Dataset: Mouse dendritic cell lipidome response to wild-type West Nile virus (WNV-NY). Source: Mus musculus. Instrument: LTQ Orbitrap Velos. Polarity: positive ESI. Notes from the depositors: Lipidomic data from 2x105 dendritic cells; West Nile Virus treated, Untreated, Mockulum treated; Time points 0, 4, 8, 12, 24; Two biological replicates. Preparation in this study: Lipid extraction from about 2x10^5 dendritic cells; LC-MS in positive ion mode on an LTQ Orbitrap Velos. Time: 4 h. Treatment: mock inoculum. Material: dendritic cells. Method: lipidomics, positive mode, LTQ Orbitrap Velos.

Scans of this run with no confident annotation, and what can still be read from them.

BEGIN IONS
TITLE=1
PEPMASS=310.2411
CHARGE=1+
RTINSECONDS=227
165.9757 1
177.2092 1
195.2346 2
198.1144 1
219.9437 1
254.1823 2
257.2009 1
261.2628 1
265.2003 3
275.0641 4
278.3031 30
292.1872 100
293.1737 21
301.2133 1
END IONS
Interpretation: The ion is C18H32NO3+. This scan alone may not settle the call. Much of the strong signal is not assigned to this ion.

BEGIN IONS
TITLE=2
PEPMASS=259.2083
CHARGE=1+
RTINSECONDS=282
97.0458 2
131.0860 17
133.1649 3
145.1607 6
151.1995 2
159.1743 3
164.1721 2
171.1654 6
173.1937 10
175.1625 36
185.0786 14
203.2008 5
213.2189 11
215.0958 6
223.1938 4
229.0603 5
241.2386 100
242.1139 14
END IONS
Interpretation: The ion is C18H27O+. This scan alone may not settle the call. Much of the strong signal is not assigned to this ion.

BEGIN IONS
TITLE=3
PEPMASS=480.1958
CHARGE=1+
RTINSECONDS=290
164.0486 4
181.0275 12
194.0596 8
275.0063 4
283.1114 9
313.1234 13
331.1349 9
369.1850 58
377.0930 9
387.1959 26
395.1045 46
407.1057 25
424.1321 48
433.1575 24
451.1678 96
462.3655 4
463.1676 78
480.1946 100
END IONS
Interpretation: Neutral losses: NH3 to 463.1676, C4H8 to 424.1321.

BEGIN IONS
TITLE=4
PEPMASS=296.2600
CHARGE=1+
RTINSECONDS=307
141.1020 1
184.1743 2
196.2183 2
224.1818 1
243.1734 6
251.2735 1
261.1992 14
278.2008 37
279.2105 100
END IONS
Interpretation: The ion is C18H34NO2+. This scan alone may not settle the call. Much of the strong signal is not assigned to this ion.

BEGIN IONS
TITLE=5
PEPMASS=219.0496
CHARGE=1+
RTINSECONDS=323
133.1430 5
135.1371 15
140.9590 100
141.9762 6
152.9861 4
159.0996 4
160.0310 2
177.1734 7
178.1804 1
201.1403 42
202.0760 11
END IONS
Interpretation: The ion is C12H11O2S+. This scan alone may not settle the call. Much of the strong signal is not assigned to this ion.

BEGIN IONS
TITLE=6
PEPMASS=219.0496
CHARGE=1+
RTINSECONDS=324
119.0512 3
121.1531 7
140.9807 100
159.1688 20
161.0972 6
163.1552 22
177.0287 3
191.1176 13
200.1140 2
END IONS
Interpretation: The ion is C12H11O2S+. This scan alone may not settle the call.

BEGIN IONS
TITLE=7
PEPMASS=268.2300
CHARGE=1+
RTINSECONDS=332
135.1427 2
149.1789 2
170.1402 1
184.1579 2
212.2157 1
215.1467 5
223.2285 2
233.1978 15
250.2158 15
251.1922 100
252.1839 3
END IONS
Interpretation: The ion is C16H30NO2+. This scan alone may not settle the call. Much of the strong signal is not assigned to this ion.

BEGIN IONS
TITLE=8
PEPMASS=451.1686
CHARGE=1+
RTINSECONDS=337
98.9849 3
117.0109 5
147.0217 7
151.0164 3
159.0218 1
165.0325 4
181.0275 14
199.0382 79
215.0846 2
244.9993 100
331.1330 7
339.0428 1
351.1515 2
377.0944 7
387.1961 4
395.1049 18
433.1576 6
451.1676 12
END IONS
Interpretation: Tentative composition C19H33O8P2+.
Fragment ions: m/z 147.0217 C5H8O3P+; m/z 165.0325 C5H10O4P+; m/z 181.0275 C5H10O5P+; m/z 244.9993 C5H11O7P2+; m/z 377.0944 C15H23O7P2+ (C4H10O lost); m/z 395.1049 C15H25O8P2+ (C4H8 lost); m/z 433.1576 C19H31O7P2+ (H2O lost); m/z 451.1676 C19H33O8P2+ precursor

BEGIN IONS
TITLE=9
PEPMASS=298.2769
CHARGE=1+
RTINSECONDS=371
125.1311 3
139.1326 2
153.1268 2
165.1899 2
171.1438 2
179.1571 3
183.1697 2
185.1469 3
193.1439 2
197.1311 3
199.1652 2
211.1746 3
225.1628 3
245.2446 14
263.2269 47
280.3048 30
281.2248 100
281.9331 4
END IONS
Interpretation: The ion is C18H36NO2+. This scan alone may not settle the call. Much of the strong signal is not assigned to this ion.

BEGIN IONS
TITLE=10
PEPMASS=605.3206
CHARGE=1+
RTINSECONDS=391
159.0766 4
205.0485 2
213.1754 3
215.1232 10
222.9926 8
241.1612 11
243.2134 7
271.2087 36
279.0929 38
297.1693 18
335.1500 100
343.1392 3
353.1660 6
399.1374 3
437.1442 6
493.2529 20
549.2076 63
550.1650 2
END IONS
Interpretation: The ion is C33H51O6P2+. This scan alone may not settle the call.

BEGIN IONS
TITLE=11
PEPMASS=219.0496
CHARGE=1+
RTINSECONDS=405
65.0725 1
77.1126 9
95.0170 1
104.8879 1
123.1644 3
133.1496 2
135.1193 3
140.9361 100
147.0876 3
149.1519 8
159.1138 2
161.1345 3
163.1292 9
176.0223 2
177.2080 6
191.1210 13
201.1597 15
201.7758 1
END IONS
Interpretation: The ion is C12H11O2S+. This scan alone may not settle the call. Much of the strong signal is not assigned to this ion.

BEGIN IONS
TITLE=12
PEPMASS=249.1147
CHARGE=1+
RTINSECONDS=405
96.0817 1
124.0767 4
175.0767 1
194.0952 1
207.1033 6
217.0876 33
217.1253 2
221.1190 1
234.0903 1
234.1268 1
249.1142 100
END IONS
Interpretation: Tentative composition C14H17O4+.
Fragment ions: m/z 207.1033 C12H15O3+ (C2H2O lost); m/z 217.0876 C13H13O3+ (CH4O lost); m/z 221.1190 C13H17O3+ (CO lost); m/z 249.1142 C14H17O4+ precursor

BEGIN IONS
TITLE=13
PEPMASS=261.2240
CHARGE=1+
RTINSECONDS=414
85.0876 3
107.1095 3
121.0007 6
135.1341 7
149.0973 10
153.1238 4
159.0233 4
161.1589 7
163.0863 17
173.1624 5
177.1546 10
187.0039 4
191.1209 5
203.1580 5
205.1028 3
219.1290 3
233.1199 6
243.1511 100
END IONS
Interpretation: The ion is C18H29O+. This scan alone may not settle the call. Much of the strong signal is not assigned to this ion.

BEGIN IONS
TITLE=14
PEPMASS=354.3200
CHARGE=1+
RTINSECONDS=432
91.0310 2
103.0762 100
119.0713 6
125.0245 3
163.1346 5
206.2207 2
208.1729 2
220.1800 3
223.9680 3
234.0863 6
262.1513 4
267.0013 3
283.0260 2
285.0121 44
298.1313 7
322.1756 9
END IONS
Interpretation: Low-mass fragments fit 119.0713 C5H11O3+, 103.0762 C5H11O2+.

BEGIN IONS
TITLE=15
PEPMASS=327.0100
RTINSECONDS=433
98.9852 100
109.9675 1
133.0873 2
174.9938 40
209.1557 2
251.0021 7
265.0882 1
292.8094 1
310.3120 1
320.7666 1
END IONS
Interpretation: Tentative composition C9H19Cl3O4P+.

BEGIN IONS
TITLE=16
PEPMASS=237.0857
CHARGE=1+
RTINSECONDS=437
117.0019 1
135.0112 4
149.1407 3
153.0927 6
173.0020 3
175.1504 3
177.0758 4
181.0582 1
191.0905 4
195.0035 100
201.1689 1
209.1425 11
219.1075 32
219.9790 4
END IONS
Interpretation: Likely calcium adduct ion: CaC8H21O3S+. This scan alone may not settle the call.

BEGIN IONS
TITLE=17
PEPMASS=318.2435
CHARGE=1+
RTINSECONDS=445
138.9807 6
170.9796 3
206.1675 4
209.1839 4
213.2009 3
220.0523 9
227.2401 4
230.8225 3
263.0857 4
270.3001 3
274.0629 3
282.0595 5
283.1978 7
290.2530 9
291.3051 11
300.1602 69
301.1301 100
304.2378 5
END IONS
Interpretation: Tentative composition C18H33NNaO2+. This ion alone may not settle the call.

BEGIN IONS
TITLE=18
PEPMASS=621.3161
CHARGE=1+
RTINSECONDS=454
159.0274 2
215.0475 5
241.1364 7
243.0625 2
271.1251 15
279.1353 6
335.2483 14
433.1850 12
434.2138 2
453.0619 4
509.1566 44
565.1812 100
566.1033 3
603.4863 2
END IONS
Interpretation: The ion is C33H51O7P2+. This scan alone may not settle the call. Much of the strong signal is not assigned to this ion.

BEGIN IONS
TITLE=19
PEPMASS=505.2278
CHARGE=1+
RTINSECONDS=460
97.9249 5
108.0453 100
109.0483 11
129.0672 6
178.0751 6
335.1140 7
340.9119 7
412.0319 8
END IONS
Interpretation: Candidate ion formulas, none certain: C18H37N2O14+ 0.09. Low-mass fragments fit 129.0672 C5H9N2O2+, 108.0453 C6H6NO+.

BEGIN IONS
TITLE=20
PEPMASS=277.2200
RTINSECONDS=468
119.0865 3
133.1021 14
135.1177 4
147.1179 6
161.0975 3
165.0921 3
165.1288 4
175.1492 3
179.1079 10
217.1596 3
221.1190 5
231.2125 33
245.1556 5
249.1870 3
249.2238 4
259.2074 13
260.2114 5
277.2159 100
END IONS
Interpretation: Neutral losses: CO to 249.2238.

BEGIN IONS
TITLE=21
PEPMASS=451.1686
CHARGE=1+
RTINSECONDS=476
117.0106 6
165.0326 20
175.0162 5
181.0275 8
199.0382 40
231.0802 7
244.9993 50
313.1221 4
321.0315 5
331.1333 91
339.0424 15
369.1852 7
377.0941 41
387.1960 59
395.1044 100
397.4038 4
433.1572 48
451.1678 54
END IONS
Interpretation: Candidate ion formulas, none certain: C25H29ClNaO4+ 0.10. Neutral losses: H2O to 433.1572, C4H8 to 395.1044.

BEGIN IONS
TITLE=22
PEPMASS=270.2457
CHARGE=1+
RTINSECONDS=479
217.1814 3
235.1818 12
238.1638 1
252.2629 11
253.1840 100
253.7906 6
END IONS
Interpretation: Tentative composition C16H32NO2+. Much of the strong signal is not assigned to this ion.

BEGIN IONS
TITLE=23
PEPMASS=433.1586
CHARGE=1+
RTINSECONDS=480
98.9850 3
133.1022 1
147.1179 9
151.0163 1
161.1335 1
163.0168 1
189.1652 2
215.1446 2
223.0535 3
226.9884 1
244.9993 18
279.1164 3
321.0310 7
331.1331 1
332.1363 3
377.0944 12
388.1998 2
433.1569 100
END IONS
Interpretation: Neutral losses: C4H8 to 377.0944. Low-mass fragments fit 161.1335 C12H17+, 147.1179 C11H15+.

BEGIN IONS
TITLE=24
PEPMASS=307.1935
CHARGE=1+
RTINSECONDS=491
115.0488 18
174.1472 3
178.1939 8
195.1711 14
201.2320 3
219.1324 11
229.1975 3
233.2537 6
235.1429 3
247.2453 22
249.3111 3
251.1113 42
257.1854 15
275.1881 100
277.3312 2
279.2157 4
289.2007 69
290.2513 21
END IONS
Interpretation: The ion is C18H27O4+. This scan alone may not settle the call. Much of the strong signal is not assigned to this ion.

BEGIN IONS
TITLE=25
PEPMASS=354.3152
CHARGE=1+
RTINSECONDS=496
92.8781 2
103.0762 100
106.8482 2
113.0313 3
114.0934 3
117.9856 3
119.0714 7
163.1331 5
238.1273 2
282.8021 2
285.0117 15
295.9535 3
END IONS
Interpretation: Low-mass fragments fit 119.0714 C5H11O3+, 103.0762 C5H11O2+.
